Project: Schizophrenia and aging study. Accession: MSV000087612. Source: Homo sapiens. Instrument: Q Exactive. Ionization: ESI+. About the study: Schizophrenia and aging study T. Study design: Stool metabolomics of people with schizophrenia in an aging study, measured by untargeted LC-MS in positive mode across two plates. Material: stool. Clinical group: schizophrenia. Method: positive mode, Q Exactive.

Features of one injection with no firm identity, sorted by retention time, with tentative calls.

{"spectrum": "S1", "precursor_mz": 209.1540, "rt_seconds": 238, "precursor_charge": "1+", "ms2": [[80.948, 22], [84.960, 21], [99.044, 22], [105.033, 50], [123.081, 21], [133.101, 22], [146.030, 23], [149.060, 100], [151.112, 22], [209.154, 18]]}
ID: Best ion formula, uncertain: C13H21O2+. Confidence 0.67.
Assigned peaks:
  99.044 C5H7O2+
  105.033 C7H5O+
  123.081 C8H11O+
  133.101 C10H13+
  151.112 C10H15O+
  209.154 C13H21O2+ (precursor)

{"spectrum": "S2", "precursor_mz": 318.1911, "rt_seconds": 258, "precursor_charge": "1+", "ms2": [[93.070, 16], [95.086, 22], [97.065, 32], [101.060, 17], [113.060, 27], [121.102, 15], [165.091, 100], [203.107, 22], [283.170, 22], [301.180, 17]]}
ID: Ion C15H28NO6+, likely [M+NH4]+ of C15H24O6; structure open. This scan alone may not settle the call. Confidence 0.80.
Assigned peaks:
  93.070 C7H9+
  95.086 C7H11+
  97.065 C6H9O+
  101.060 C5H9O2+
  113.060 C6H9O2+
  121.102 C9H13+
  165.091 C10H13O2+
  203.107 C13H15O2+

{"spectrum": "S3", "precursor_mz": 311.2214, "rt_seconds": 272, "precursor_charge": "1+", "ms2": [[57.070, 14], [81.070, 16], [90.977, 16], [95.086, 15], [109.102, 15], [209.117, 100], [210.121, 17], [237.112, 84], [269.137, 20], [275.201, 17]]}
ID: Best ion formula, uncertain: C18H31O4+. Confidence 0.81.
Assigned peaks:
  57.070 C4H9+
  81.070 C6H9+
  95.086 C7H11+
  109.102 C8H13+
  209.117 C12H17O3+
  275.201 C18H27O2+

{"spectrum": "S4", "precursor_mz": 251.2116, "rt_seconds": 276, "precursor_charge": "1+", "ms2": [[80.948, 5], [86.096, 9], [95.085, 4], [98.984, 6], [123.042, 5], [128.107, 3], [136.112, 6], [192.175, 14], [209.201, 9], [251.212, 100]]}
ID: Ion C15H27N2O+, likely [M+H]+ of C15H26N2O; structure open. This scan alone may not settle the call. Confidence 0.75.
Assigned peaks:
  86.096 C5H12N+
  95.085 C7H11+
  128.107 C7H14NO+
  136.112 C9H14N+
  192.175 C13H22N+
  209.201 C13H25N2+
  251.212 C15H27N2O+ (precursor)

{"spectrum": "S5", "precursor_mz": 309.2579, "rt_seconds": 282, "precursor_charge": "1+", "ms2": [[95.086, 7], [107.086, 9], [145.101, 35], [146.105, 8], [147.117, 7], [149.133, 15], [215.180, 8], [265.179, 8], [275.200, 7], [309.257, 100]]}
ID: Best ion formula, uncertain: C23H33+. Confidence 0.58.
Assigned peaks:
  95.086 C7H11+
  107.086 C8H11+
  145.101 C11H13+
  147.117 C11H15+
  149.133 C11H17+
  215.180 C16H23+
  309.257 C23H33+ (precursor)

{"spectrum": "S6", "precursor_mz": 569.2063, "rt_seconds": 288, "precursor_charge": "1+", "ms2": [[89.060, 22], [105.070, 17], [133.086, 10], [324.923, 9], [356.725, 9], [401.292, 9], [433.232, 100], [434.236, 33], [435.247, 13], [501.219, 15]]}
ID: By mass alone: 105.070 C8H9+, 89.060 C4H9O2+. Often a marker: 89.060 (polyethylene glycol unit); isomers are possible.

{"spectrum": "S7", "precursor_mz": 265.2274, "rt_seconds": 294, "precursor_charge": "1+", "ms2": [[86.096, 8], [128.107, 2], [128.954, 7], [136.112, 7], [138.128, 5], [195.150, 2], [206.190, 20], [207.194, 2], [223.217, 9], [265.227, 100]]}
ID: Best ion formula, uncertain: C16H29N2O+. Confidence 0.61.
Assigned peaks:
  86.096 C5H12N+
  128.107 C7H14NO+
  136.112 C9H14N+
  138.128 C9H16N+
  195.150 C11H19N2O+
  206.190 C14H24N+
  223.217 C14H27N2+
  265.227 C16H29N2O+ (precursor)

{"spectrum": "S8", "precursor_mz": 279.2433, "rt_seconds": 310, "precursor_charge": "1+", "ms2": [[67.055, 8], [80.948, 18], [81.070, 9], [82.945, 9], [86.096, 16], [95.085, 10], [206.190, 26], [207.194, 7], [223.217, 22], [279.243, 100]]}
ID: By mass alone: 95.085 C7H11+, 86.096 C5H12N+, 81.070 C6H9+, 67.055 C5H7+. Often a marker: 86.096 (leucine or isoleucine immonium); isomers are possible.

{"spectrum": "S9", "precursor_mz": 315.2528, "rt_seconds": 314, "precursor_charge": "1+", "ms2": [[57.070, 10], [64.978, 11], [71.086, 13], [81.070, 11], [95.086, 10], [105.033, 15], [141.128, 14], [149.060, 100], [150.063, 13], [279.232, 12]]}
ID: Composition C18H35O4+; not identified further.

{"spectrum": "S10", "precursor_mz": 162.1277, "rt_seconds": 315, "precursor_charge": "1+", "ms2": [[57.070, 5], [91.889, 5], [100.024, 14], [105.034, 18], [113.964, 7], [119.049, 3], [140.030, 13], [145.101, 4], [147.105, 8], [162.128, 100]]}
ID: Neutral losses: NH3 to 145.101. By mass alone: 145.101 C11H13+, 57.070 C4H9+.

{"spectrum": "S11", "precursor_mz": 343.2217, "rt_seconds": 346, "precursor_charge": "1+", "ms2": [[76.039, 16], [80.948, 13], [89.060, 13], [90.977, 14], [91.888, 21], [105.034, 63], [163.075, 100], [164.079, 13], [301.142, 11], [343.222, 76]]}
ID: By mass alone: 89.060 C4H9O2+, 76.039 C2H6NO2+.

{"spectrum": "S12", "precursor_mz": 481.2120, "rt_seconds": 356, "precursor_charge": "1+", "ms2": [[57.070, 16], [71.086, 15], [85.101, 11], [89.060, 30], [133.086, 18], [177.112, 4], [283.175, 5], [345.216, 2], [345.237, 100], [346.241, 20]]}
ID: By mass alone: 133.086 C6H13O3+, 89.060 C4H9O2+, 85.101 C6H13+, 71.086 C5H11+, 57.070 C4H9+. Often a marker: 133.086 (polyethylene glycol unit), 89.060 (polyethylene glycol unit); isomers are possible.

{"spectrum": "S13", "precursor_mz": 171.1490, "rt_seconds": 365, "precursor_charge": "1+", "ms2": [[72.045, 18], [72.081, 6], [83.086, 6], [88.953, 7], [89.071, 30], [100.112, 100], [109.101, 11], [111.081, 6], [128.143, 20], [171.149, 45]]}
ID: Ion C9H19N2O+, likely [M+H]+ of C9H18N2O; structure open. Confidence 0.88.
Candidates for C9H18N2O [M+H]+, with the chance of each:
  2-amino-N-cyclohexylpropanamide, CC(N)C(=O)NC1CCCCC1, p=0.21
  other, p=0.79
Assigned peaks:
  72.045 C3H6NO+
  72.081 C4H10N+
  83.086 C6H11+
  89.071 C3H9N2O+
  100.112 C6H14N+
  109.101 C8H13+
  111.081 C7H11O+
  128.143 C8H18N+
  171.149 C9H19N2O+ (precursor)

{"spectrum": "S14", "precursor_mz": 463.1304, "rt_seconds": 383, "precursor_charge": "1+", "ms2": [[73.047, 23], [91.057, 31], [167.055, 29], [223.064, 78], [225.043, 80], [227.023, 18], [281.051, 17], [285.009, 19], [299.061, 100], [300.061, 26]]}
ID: No confident match or formula.

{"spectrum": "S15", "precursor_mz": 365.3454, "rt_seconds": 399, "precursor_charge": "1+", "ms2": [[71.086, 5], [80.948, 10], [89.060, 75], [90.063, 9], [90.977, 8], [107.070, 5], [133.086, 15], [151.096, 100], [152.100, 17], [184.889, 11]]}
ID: Tentatively 2-[2-(2-tetradecoxyethoxy)ethoxy]ethanol, CCCCCCCCCCCCCCOCCOCCOCCO or a related isomer (C20H42O4, [M+NH4]+). Class: Organooxygen compounds. What was isolated is the M+1 isotope of that ion. Confidence 0.52.

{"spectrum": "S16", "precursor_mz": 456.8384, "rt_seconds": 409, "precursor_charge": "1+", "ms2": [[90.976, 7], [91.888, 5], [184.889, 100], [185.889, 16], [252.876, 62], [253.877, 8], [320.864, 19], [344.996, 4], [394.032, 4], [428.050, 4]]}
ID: Likely inorganic or metal-containing ion. Confidence 0.80.

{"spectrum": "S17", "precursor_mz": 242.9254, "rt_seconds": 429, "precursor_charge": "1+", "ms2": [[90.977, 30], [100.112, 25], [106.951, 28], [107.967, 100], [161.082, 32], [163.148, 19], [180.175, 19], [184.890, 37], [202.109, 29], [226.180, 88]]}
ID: Unknown.

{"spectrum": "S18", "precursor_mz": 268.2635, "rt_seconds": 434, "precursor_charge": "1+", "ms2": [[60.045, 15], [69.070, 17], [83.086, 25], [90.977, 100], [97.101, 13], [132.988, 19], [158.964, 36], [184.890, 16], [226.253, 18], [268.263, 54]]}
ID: Best ion formula, uncertain: C17H34NO+. Some main peaks are unassigned, so the spectrum may be mixed.

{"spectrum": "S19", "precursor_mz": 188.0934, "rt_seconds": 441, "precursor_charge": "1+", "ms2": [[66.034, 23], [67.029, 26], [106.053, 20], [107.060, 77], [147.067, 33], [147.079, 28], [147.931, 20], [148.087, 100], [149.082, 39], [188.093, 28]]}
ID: Best ion formula, uncertain: C9H10N5+. This spectrum alone may not be enough to confirm it. Confidence 0.82.
Assigned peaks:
  66.034 C4H4N+
  67.029 C3H3N2+
  106.053 C6H6N2+•
  107.060 C6H7N2+
  147.067 C7H7N4+
  147.079 C8H9N3+•
  148.087 C8H10N3+
  149.082 C7H9N4+
  188.093 C9H10N5+ (precursor)

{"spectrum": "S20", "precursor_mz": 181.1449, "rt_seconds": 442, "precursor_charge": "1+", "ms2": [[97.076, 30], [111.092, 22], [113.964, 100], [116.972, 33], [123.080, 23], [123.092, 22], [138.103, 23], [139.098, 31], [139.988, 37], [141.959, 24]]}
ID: Composition C9H17N4+; not identified further. This scan alone may not settle the call. Confidence 0.96.
Assigned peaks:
  97.076 C5H9N2+
  111.092 C6H11N2+
  123.092 C7H11N2+
  138.103 C7H12N3+
  139.098 C6H11N4+

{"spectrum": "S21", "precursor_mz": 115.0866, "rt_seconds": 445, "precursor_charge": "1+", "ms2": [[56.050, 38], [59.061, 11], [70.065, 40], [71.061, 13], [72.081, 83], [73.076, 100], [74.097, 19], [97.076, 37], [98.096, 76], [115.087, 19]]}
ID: Ion C5H11N2O+, likely [M+H]+ of C5H10N2O; structure open. Confidence 0.90.
Assigned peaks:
  56.050 C3H6N+
  59.061 C2H7N2+
  70.065 C4H8N+
  71.061 C3H7N2+
  72.081 C4H10N+
  73.076 C3H9N2+
  97.076 C5H9N2+
  115.087 C5H11N2O+ (precursor)

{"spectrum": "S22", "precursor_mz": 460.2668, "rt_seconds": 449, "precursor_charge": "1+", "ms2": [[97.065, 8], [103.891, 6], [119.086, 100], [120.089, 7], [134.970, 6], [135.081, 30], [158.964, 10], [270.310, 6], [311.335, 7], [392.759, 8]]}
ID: By mass alone: 135.081 C9H11O+, 119.086 C9H11+, 97.065 C6H9O+.

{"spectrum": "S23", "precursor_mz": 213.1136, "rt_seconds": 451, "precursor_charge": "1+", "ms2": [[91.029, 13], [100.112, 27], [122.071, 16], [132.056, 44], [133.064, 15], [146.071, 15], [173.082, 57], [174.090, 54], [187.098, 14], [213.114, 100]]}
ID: Best ion formula, uncertain: C12H13N4+. Confidence 0.54.
Assigned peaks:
  91.029 C5H3N2+
  122.071 C6H8N3+
  132.056 C7H6N3+
  133.064 C7H7N3+•
  146.071 C8H8N3+
  173.082 C9H9N4+
  174.090 C9H10N4+•
  187.098 C10H11N4+
  213.114 C12H13N4+ (precursor)

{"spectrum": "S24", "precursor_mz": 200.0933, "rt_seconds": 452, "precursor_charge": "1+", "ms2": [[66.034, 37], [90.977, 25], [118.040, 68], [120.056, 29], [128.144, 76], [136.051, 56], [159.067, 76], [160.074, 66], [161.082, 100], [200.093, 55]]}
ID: Best ion formula, uncertain: C10H10N5+. This spectrum alone may not be enough to confirm it. Confidence 0.80.
Assigned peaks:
  66.034 C4H4N+
  118.040 C6H4N3+
  120.056 C6H6N3+
  159.067 C8H7N4+
  160.074 C8H8N4+•
  161.082 C8H9N4+
  200.093 C10H10N5+ (precursor)

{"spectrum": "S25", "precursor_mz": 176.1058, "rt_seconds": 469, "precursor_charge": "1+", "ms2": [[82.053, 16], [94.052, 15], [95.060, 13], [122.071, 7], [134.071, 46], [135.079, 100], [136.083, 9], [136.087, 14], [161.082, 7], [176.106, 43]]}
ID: By mass alone: 161.082 C8H9N4+, 136.087 C7H10N3+, 134.071 C7H8N3+, 122.071 C6H8N3+.

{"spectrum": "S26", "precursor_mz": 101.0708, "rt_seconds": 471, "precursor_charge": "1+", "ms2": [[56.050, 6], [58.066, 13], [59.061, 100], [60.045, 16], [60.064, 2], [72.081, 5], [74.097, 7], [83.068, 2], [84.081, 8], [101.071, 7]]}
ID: Ion C4H9N2O+, likely [M+H]+ of C4H8N2O; structure open. Confidence 0.81.
Assigned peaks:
  56.050 C3H6N+
  58.066 C3H8N+
  59.061 C2H7N2+
  60.045 C2H6NO+
  101.071 C4H9N2O+ (precursor)

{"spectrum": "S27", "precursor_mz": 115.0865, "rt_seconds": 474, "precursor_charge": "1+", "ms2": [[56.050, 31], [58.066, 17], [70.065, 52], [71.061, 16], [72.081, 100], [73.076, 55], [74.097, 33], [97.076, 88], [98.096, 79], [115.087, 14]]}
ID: Ion C5H11N2O+, likely [M+H]+ of C5H10N2O; structure open. Confidence 0.90.
Assigned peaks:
  56.050 C3H6N+
  58.066 C3H8N+
  70.065 C4H8N+
  71.061 C3H7N2+
  72.081 C4H10N+
  73.076 C3H9N2+
  97.076 C5H9N2+
  115.087 C5H11N2O+ (precursor)

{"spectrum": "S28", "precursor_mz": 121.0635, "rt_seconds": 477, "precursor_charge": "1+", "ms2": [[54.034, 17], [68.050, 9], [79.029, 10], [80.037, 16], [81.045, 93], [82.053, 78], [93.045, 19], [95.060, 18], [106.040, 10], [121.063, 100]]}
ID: By mass alone: 106.040 C5H4N3+, 93.045 C5H5N2+, 81.045 C4H5N2+, 79.029 C4H3N2+, 54.034 C3H4N+.

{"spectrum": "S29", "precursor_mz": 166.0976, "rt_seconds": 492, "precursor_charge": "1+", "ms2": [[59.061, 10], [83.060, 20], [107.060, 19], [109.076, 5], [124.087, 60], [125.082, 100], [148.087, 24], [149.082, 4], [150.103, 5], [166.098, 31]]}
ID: Ion C8H12N3O+, likely [M+H]+ of C8H11N3O; structure open. Confidence 0.87.
Candidates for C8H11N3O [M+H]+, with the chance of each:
  N-(2,5-dimethylpyrimidin-4-yl)acetamide, CC(=O)Nc1nc(C)ncc1C (in silico), p=0.09
  CC(=O)Nc1cnc(C)nc1C (in silico), p=0.04
  CC(=O)Nc1nc(C)cnc1C (in silico), p=0.04
  other, p=0.83
Assigned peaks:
  59.061 C2H7N2+
  83.060 C4H7N2+
  107.060 C6H7N2+
  109.076 C6H9N2+
  124.087 C6H10N3+
  148.087 C8H10N3+
  166.098 C8H12N3O+ (precursor)

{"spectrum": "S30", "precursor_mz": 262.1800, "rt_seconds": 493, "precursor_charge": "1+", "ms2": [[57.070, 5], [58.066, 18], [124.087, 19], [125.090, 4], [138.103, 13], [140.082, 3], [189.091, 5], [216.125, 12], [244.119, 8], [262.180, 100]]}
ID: Composition C16H24NO2+; not identified further. This scan alone may not settle the call.

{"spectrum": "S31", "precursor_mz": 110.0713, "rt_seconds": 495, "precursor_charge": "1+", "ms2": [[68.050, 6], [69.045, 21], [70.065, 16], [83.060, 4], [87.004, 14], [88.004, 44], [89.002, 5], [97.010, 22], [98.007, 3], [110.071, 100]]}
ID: Composition C5H8N3+; not identified further. This scan alone may not settle the call.

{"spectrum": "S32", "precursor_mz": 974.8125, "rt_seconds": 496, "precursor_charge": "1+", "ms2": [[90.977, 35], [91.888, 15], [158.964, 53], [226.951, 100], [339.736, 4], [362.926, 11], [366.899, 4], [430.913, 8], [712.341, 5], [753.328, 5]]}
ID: Reads as salt cluster ion (C14H10O24F6Na13+). Confidence 0.88.

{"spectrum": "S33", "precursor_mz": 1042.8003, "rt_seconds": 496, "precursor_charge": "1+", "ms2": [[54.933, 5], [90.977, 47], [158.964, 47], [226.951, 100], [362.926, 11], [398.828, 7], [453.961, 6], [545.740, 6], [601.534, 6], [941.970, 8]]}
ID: Reads as salt cluster ion (C15H11O26F6Na14+). Confidence 0.90.

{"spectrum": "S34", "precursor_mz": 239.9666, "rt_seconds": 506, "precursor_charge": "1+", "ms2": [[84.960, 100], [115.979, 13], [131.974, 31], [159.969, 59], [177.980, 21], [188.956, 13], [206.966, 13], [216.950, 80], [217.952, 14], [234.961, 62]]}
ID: Likely inorganic or metal-containing ion. Confidence 0.80.
